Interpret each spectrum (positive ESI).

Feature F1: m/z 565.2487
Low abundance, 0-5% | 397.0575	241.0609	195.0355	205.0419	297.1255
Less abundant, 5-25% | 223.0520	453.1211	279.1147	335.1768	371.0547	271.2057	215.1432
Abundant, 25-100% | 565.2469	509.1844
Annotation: Best ion formula, uncertain: C29H43O7P2+. Observed at 4.7 min.
Assigned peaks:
565.2469 = C29H43O7P2+ precursor
509.1844 = C25H35O7P2+ (C4H8 lost)
453.1211 = C21H27O7P2+
279.1147 = C15H20O3P+
271.2057 = C19H27O+
223.0520 = C11H12O3P+
215.1432 = C15H19O+

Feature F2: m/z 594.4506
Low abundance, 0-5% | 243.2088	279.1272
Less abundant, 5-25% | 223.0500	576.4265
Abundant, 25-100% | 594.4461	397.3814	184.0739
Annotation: Likely the lipid PC O-23:0 (C31H64NO7P, [M+H]+). Observed at 4.7 min.
Assigned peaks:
594.4461 = C31H65NO7P+ precursor
397.3814 = C29H49+
184.0739 = C5H15NO4P+

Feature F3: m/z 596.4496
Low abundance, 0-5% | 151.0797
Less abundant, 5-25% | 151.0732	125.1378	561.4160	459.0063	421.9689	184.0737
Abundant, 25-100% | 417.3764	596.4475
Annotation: Ion formula C34H62NO7+; adduct and structure open. This scan alone may not settle the call. Observed at 4.7 min.

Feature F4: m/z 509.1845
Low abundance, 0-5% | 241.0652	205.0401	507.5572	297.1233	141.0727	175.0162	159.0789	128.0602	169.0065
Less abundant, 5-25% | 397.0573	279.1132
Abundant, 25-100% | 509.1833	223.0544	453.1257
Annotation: Reads as metal adduct ion. Observed at 4.7 min.

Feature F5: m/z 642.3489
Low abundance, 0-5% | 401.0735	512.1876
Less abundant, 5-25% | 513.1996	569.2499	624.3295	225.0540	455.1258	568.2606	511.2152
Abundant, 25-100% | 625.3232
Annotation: Mass differences fit NH3 to 625.3232. Formula candidates: C32H52NO12+, score 0.50. Observed at 4.8 min.

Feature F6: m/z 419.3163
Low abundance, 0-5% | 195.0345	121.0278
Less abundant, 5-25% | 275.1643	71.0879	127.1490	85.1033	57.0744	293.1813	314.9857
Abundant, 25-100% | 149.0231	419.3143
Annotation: Best ion formula, uncertain: C26H43O4+. Class: Benzene and substituted derivatives. This scan alone may not settle the call. Observed at 4.9 min.
Structure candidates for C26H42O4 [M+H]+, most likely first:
27% Diisononyl phthalate, CC(C)CCCCCCOC(=O)c1ccccc1C(=O)OCCCCCCC(C)C
5% Dinonyl phthalate, CCCCCCCCCOC(=O)c1ccccc1C(=O)OCCCCCCCCC
4% bis(2,6-dimethylheptan-2-yl) benzene-1,2-dicarboxylate, CC(C)CCCC(C)(C)OC(=O)c1ccccc1C(=O)OC(C)(C)CCCC(C)C
4% Octyl decyl phthalate, CCCCCCCCCCOC(=O)c1ccccc1C(=O)OCCCCCCCC
3% bis(2,6-dimethylheptan-2-yl) benzene-1,4-dicarboxylate, CC(C)CCCC(C)(C)OC(=O)c1ccc(C(=O)OC(C)(C)CCCC(C)C)cc1
57% not listed
Assigned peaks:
419.3143 = C26H43O4+ precursor
275.1643 = C17H23O3+
149.0231 = C8H5O3+
127.1490 = C9H19+

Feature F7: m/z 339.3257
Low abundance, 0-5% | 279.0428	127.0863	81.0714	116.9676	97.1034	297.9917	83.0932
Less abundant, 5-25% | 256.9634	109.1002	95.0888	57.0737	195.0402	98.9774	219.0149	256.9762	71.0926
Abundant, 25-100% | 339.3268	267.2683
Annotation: Best ion formula, uncertain: C22H43O2+. This scan alone may not settle the call. Observed at 4.9 min.

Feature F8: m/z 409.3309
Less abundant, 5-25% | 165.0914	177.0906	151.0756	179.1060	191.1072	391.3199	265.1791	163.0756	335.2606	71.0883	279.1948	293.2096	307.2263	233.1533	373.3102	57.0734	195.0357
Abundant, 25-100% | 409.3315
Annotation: Best ion formula, uncertain: C25H45O4+. This scan alone may not settle the call. Observed at 4.9 min.
Assigned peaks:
409.3315 = C25H45O4+ precursor
391.3199 = C25H43O3+ (H2O lost)
373.3102 = C25H41O2+ (2 H2O lost)
307.2263 = C19H31O3+
279.1948 = C17H27O3+
265.1791 = C16H25O3+
191.1072 = C12H15O2+
179.1060 = C11H15O2+
177.0906 = C11H13O2+
165.0914 = C10H13O2+
163.0756 = C10H11O2+
151.0756 = C9H11O2+

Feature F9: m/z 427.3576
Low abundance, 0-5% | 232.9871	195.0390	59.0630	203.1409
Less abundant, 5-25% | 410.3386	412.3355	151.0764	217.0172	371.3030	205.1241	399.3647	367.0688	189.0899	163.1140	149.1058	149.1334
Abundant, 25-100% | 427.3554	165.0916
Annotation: Best ion formula, uncertain: C29H47O2+. Observed at 4.9 min.
Structure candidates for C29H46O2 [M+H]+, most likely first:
16% CC(C)=CCCC(C)=CCCC(C)CCCC1(C)CCc2c(C)c(O)c(C)c(C)c2O1
5% Cc1c(C)c2c(c(C)c1O)CCC(C)(CCCC(C)CC=CC(C)C=CCC(C)C)O2
79% not listed
Assigned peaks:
427.3554 = C29H47O2+ precursor
412.3355 = C28H44O2+•
399.3647 = C28H47O+ (CO lost)
165.0916 = C10H13O2+
151.0764 = C9H11O2+
149.1334 = C11H17+

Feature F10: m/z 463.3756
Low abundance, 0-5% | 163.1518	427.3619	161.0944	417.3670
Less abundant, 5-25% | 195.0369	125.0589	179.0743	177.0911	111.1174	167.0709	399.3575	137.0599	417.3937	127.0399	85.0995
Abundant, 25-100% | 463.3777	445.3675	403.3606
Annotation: Ion C29H51O4+, likely [M+H]+ of C29H50O4; structure open. This scan alone may not settle the call. Observed at 4.9 min.
Structure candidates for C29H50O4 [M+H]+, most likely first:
11% CC1=C(C)C(=O)C2(CCC(C)(O)CCCC(C)CCCC(C)CCCC(C)C)OC2(C)C1=O
10% Alpha-Tocospiro A, CC(=O)C1(O)C(C)=C(C)C(=O)C12CCC(C)(CCCC(C)CCCC(C)CCCC(C)C)O2
10% CC1=C(CCC(C)(O)CCCC(C)CCCC(C)CCCC(C)C)C(=O)C2(C)OC2(C)C1=O
5% CC(=O)C12OC(C)(CCCC(C)CCCC(C)CCCC(C)C)CCC1(O)C(=O)C(C)=C2C
3% CC1=C2CCC(C)(CCCC(C)CCCC(C)CCCC(C)C)OC23OC3(C)C(C)(O)C1=O
61% not listed
Assigned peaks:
463.3777 = C29H51O4+ precursor
445.3675 = C29H49O3+ (H2O lost)
177.0911 = C11H13O2+
167.0709 = C9H11O3+
137.0599 = C8H9O2+
127.0399 = C6H7O3+
125.0589 = C7H9O2+
111.1174 = C8H15+

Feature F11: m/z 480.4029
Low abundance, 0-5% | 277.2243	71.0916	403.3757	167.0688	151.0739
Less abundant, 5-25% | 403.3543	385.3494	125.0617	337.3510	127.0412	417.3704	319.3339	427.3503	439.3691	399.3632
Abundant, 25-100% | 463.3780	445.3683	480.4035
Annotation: Best ion formula, uncertain: C29H54NO4+. This ion alone may not settle the call. Observed at 4.9 min.
Assigned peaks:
480.4035 = C29H54NO4+ precursor
463.3780 = C29H51O4+ (NH3 lost)
445.3683 = C29H49O3+ (H2O + NH3 lost)
399.3632 = C28H47O+ (CH7NO3 lost)

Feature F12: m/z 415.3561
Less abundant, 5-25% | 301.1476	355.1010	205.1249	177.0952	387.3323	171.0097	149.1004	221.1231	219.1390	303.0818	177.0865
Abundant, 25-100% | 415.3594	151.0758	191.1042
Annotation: Best ion formula, uncertain: C28H47O2+. This scan alone may not settle the call. Observed at 4.9 min.

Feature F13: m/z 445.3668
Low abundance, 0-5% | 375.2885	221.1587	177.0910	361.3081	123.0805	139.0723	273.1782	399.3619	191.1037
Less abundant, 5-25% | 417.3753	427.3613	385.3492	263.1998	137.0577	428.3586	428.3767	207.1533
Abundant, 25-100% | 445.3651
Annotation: Best ion formula, uncertain: C29H49O3+. Observed at 4.9 min.

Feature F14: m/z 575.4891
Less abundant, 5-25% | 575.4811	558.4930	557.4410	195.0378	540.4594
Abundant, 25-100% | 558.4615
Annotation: Mass differences fit NH3 to 558.4615. Formula candidates: C34H63N4O3+, score 0.60. Observed at 5.0 min.

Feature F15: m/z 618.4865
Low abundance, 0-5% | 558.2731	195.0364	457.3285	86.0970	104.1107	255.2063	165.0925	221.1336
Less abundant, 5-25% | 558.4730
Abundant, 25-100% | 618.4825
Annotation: Best ion formula, uncertain: C34H69NO6P+. Observed at 5.0 min.

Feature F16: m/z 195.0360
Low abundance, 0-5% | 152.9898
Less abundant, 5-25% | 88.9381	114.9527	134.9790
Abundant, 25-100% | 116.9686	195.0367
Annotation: Reads as inorganic or metal-containing ion. Observed at 5.0 min.

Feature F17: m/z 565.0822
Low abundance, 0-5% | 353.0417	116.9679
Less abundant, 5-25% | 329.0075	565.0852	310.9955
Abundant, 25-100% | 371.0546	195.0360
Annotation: Formula candidates: C27H22N2O8PS+, score 0.13. Observed at 5.0 min.

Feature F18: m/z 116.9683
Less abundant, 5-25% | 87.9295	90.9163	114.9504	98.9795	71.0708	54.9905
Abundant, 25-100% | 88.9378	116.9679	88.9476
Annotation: Reads as inorganic or metal-containing ion. Observed at 5.0 min.

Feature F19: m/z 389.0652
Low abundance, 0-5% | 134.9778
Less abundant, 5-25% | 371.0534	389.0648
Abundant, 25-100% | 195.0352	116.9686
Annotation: Possibly a dimer of the ion at 195.0352. Observed at 5.0 min.

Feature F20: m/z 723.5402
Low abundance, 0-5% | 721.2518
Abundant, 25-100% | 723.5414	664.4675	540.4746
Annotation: Tentatively the lipid SM 34:2;O2 (C39H77N2O6P, [M+Na]+). Observed at 5.3 min.
Assigned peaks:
723.5414 = C39H77N2NaO6P+ precursor
664.4675 = C36H68NNaO6P+ (C3H9N lost)
540.4746 = C34H63NNaO2+

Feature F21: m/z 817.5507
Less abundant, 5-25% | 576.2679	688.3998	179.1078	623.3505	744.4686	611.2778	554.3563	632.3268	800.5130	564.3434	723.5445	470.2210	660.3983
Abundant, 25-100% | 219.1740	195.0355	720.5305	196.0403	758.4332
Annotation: Best ion formula, uncertain: C48H73N4O7+. This scan alone may not settle the call. Observed at 5.3 min.
Assigned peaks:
744.4686 = C45H64N2O7+•
720.5305 = C44H70N3O5+ (C4H3NO2 lost)
688.3998 = C40H54N3O7+
660.3983 = C39H54N3O6+
576.2679 = C32H38N3O7+
564.3434 = C33H46N3O5+
554.3563 = C32H48N3O5+
470.2210 = C29H30N2O4+•
219.1740 = C15H23O+
179.1078 = C11H15O2+

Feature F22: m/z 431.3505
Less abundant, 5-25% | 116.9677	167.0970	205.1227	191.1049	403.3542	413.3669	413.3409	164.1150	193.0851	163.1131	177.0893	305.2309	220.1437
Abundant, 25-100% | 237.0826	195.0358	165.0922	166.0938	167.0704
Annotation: Ion formula C28H47O3+; adduct and structure open. This scan alone may not settle the call. Observed at 5.4 min.

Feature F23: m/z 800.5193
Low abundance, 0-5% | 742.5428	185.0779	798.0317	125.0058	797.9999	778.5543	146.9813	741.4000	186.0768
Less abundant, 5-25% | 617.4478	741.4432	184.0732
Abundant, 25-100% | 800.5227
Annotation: Tentatively the lipid PC 36:6 (C44H76NO8P, [M+Na]+). Observed at 5.5 min.
Assigned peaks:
800.5227 = C44H76NNaO8P+ precursor
741.4432 = C41H67NaO8P+ (C3H9N lost)
146.9813 = C2H5NaO4P+

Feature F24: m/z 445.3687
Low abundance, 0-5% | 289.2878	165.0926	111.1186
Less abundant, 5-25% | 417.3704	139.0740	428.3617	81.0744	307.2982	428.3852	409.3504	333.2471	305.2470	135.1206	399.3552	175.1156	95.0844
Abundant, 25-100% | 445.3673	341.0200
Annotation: Ion formula C29H49O3+; adduct and structure open. This scan alone may not settle the call. Observed at 5.5 min.

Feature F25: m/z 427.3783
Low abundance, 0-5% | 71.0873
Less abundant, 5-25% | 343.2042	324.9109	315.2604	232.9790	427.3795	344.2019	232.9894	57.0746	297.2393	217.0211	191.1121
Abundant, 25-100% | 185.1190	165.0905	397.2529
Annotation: Ion C26H51O4+, likely [M+H]+ of C26H50O4; structure open. Observed at 5.5 min.

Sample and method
Organism or sample type: Homo sapiens
Study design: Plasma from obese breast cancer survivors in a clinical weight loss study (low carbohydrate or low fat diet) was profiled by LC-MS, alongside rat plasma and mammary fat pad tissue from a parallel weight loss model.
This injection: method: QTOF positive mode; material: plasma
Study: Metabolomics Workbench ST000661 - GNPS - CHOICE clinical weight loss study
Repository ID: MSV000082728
